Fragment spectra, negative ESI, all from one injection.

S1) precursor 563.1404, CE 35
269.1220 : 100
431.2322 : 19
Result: Best ion formula, uncertain: C26H27O14-. A better scan would help confirm this. The spectrum may be mixed. RT 86.2 min.

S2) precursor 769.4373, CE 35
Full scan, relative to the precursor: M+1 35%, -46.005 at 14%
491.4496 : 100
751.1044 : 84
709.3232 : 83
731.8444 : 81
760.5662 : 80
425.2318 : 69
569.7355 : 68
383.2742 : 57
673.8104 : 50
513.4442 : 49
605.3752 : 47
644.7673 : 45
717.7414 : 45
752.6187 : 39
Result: Best ion formula, uncertain: C40H65O14-. Some main peaks are unassigned, so the spectrum may be mixed. RT 86.3 min.

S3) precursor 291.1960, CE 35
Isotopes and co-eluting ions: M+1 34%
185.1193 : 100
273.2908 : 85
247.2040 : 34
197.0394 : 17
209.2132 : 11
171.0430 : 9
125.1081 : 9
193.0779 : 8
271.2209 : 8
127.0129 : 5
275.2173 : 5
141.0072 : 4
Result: Best ion formula, uncertain: C18H27O3-. RT 86.6 min.

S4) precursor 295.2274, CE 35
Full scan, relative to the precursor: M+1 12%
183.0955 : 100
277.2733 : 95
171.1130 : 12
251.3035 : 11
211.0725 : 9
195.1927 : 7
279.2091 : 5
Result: Best ion formula, uncertain: C18H31O3-. A better scan would help confirm this. Some main peaks are unassigned, so the spectrum may be mixed. RT 87.1 min.

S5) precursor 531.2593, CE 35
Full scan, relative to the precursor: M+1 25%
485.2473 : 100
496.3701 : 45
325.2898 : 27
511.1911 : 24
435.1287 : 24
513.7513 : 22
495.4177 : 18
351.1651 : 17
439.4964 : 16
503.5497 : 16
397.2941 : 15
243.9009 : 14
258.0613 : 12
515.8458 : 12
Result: Best ion formula, uncertain: C29H39O9-. Some main peaks are unassigned, so the spectrum may be mixed. RT 87.2 min.

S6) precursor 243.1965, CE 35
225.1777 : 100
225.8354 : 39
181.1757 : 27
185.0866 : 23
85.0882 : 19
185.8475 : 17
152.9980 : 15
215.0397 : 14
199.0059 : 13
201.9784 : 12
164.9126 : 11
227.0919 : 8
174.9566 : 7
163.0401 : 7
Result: Best ion formula, uncertain: C14H27O3-. Some main peaks are unassigned, so the spectrum may be mixed. RT 87.4 min.

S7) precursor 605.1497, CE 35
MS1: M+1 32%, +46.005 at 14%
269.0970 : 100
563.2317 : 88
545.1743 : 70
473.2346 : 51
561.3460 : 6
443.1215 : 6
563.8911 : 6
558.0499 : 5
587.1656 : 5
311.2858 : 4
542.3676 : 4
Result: Best ion formula, uncertain: C28H29O15-. Some main peaks are unassigned, so the spectrum may be mixed. RT 87.4 min.

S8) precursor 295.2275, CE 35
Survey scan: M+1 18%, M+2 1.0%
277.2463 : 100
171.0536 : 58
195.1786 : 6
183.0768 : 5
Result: Best ion formula, uncertain: C18H31O3-. A better scan would help confirm this. Some main peaks are unassigned, so the spectrum may be mixed. RT 87.7 min.

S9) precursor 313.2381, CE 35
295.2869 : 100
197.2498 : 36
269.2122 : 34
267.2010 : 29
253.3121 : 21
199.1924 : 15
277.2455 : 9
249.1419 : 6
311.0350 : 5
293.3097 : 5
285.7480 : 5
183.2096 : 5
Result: Best ion formula, uncertain: C18H33O4-. Some main peaks are unassigned, so the spectrum may be mixed. RT 88.0 min.

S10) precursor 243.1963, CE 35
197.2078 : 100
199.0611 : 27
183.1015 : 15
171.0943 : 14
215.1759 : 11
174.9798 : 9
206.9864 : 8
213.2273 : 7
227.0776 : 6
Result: Best ion formula, uncertain: C14H27O3-. Some main peaks are unassigned, so the spectrum may be mixed. RT 88.1 min.

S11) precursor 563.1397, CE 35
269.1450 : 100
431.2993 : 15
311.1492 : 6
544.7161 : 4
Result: Ranked ion formulas (unconfirmed): C30H29O7P2-, score 0.09. The spectrum may be mixed. RT 88.2 min.

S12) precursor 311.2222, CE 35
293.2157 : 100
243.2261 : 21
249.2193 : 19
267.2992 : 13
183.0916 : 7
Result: The ion is C18H31O4-. RT 88.2 min.

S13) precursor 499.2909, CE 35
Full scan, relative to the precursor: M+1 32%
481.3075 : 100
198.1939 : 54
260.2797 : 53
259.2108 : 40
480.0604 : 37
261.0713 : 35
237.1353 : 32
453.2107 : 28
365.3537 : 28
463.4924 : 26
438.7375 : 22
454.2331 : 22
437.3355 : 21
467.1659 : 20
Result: Best ion formula, uncertain: C26H43O9-. Some main peaks are unassigned, so the spectrum may be mixed. RT 88.8 min.

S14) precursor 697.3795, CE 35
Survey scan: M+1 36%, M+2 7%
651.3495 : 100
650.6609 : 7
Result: Ranked ion formulas (unconfirmed): C30H58N4O12P-, score 0.15. RT 89.0 min.

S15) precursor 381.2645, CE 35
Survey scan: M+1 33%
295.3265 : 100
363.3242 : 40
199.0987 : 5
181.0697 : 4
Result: Best ion formula, uncertain: C22H37O5-. A better scan would help confirm this. Some main peaks are unassigned, so the spectrum may be mixed. RT 89.5 min.

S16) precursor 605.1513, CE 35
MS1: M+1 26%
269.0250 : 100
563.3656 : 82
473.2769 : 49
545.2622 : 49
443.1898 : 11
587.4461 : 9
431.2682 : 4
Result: Best ion formula, uncertain: C28H29O15-. A better scan would help confirm this. Some main peaks are unassigned, so the spectrum may be mixed. RT 89.5 min.

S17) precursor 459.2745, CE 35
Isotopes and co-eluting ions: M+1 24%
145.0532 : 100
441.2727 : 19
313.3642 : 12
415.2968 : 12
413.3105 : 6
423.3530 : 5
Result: Best ion formula, uncertain: C27H39O6-. Some main peaks are unassigned, so the spectrum may be mixed. RT 89.6 min.

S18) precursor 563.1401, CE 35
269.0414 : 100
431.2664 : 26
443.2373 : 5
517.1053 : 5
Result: C26H27O14-; most likely C26H28O14 as [M-H]-. No structure assigned. The spectrum may be mixed. RT 89.6 min.

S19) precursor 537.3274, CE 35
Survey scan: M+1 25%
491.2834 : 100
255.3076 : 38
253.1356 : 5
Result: Best ion formula, uncertain: C26H49O11-. A better scan would help confirm this. RT 89.6 min.

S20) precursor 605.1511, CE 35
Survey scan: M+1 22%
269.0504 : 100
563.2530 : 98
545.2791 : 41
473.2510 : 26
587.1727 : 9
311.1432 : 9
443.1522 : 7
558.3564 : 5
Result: Best ion formula, uncertain: C28H29O15-. The call may need more than this one scan. Some main peaks are unassigned, so the spectrum may be mixed. RT 90.1 min.

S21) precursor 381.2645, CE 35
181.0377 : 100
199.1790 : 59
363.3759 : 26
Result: Best ion formula, uncertain: C22H37O5-. Some main peaks are unassigned, so the spectrum may be mixed. RT 90.2 min.

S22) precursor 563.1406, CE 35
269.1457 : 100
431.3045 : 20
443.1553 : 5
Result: The ion is C26H27O14-. A better scan would help confirm this. Some main peaks are unassigned, so the spectrum may be mixed. The spectrum may be mixed. RT 90.2 min.

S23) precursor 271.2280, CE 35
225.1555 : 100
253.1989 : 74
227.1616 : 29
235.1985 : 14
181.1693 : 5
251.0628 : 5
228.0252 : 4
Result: Best ion formula, uncertain: C16H31O3-. A better scan would help confirm this. Some main peaks are unassigned, so the spectrum may be mixed. RT 90.5 min.

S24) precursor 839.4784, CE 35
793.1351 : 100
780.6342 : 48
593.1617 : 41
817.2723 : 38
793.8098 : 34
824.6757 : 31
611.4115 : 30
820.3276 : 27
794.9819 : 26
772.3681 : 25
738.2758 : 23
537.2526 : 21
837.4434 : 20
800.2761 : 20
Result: Best ion formula, uncertain: C44H71O15-. Some main peaks are unassigned, so the spectrum may be mixed. The spectrum may be mixed. RT 90.6 min.

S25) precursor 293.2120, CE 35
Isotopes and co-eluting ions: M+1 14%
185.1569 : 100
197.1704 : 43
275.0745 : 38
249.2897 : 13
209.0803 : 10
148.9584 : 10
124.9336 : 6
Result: The ion is C18H29O3-. A better scan would help confirm this. Some main peaks are unassigned, so the spectrum may be mixed. RT 90.9 min.

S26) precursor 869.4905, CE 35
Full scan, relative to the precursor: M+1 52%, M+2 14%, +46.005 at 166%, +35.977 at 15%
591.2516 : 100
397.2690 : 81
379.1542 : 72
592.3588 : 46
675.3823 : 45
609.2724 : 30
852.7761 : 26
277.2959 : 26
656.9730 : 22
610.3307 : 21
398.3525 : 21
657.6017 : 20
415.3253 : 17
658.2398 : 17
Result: Best ion formula, uncertain: C45H73O16-. A better scan would help confirm this. Some main peaks are unassigned, so the spectrum may be mixed. RT 91.0 min.

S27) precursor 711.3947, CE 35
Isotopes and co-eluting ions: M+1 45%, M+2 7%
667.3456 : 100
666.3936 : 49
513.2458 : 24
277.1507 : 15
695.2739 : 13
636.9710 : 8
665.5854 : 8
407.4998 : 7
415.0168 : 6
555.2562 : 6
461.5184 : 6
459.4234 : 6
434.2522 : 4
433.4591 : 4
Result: Best ion formula, uncertain: C37H59O13-. A better scan would help confirm this. Some main peaks are unassigned, so the spectrum may be mixed. RT 91.8 min.

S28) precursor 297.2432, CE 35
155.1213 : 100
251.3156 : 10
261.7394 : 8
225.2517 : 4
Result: Best ion formula, uncertain: C18H33O3-. Some main peaks are unassigned, so the spectrum may be mixed. RT 92.2 min.

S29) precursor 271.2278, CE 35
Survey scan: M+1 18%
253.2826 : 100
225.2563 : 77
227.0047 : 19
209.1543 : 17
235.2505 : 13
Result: Best ion formula, uncertain: C16H31O3-. Some main peaks are unassigned, so the spectrum may be mixed. RT 92.4 min.

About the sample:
Listed for the study as a whole: Petroselinum crispum, blank sample
Mass spectrometer: LTQ-FT (Thermo Fisher Scientific)
Sample metadata: cultivar: Paramount; treatment: cultivation shelf grown, 15N labeled; organism: Petroselinum crispum
Dataset: LC-MS analysis of parsley
